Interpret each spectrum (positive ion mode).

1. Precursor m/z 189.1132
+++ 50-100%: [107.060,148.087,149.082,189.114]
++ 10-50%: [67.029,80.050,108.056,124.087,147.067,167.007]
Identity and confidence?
Best ion formula, uncertain: C10H13N4+. Possibly formed in the source. Confidence 0.69. tR 7.7 min.

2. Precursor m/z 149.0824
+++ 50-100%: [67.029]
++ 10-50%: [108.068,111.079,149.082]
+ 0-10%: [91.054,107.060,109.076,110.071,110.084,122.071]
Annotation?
Fragment formulas: 122.071 C6H8N3+, 110.071 C5H8N3+, 109.076 C6H9N2+, 107.060 C6H7N2+, 67.029 C3H3N2+. Ion C7H9N4+, likely [M+H]+ of C7H8N4; structure open. Confidence 0.79. tR 7.7 min.
Chance of each structure for C7H8N4 [M+H]+: (2,6-dimethylpyrimidin-4-yl)cyanamide, Cc1cc(NC#N)nc(C)n1: 0.40; (4,6-Dimethylpyrimidin-2-yl)cyanamide, Cc1cc(C)nc(NC#N)n1: 0.14; 5,7-dimethyl-[1,2,4]triazolo[1,5-a]pyrimidine, Cc1cc(C)n2ncnc2n1: 0.10; none of these: 0.36

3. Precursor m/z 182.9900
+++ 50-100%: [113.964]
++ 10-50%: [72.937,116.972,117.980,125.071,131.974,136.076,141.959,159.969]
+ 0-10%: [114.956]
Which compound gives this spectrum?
Likely inorganic or metal-containing ion. Confidence 0.80. tR 7.7 min.

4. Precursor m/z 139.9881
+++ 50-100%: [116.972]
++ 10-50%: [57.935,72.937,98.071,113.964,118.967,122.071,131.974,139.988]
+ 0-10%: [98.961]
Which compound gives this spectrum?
Likely inorganic or metal-containing ion. This scan alone may not settle the call. Confidence 0.78. tR 7.7 min.

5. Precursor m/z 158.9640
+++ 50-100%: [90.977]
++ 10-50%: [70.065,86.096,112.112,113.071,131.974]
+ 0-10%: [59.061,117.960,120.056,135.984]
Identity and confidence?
Probably not a sample metabolite as such: iron adduct ion, FeC6H3N2+. This scan alone may not settle the call. Confidence 0.92. tR 7.8 min.

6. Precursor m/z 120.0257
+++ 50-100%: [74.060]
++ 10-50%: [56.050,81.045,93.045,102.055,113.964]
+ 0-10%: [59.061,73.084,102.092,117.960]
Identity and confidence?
Likely inorganic or metal-containing ion. This scan alone may not settle the call. Confidence 0.78. tR 7.8 min.

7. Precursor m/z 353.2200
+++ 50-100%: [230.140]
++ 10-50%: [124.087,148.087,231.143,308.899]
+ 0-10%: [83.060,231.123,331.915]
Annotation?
Probably not a sample metabolite as such: magnesium adduct ion, MgC13H35N3O4S+. Confidence 0.71. tR 7.8 min.

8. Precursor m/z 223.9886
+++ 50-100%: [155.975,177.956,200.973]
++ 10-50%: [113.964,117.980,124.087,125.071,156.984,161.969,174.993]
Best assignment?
Likely inorganic or metal-containing ion. Confidence 0.80. tR 7.8 min.

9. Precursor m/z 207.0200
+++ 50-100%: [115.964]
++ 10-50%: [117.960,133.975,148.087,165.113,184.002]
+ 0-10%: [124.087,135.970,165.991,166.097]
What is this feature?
Likely inorganic or metal-containing ion. This scan alone may not settle the call. Confidence 0.78. tR 7.8 min.

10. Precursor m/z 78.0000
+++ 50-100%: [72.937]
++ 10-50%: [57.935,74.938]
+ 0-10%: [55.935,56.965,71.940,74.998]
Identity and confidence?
Likely inorganic or metal-containing ion. Confidence 0.80. tR 7.8 min.

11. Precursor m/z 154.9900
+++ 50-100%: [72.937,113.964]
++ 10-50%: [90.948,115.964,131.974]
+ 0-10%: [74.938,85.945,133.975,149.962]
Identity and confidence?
Likely inorganic or metal-containing ion. Confidence 0.80. tR 7.8 min.

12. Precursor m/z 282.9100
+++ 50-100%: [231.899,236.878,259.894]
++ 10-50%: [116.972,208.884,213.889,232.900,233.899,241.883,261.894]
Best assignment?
Likely inorganic or metal-containing ion. Confidence 0.80. tR 7.8 min.

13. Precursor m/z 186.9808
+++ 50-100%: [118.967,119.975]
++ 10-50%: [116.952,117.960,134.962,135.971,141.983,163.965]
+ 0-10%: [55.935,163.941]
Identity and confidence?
Likely inorganic or metal-containing ion. Confidence 0.80. tR 7.8 min.

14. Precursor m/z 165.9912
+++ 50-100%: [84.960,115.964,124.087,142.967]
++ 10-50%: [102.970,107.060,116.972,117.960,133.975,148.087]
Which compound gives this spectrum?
Likely inorganic or metal-containing ion. This scan alone may not settle the call. Confidence 0.78. tR 7.8 min.

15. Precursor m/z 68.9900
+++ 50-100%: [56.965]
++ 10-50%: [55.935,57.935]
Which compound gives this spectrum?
Likely inorganic or metal-containing ion. Confidence 0.80. tR 7.8 min.

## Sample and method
Organism or sample type: Mus musculus
Acquired on: Q Exactive
Run details: medium: high-fat diet; material: feces; health: healthy; time: age 14 weeks; treatment: air (control); method: RPLC positive mode Q Exactive; genotype: Ldlr knockout
Data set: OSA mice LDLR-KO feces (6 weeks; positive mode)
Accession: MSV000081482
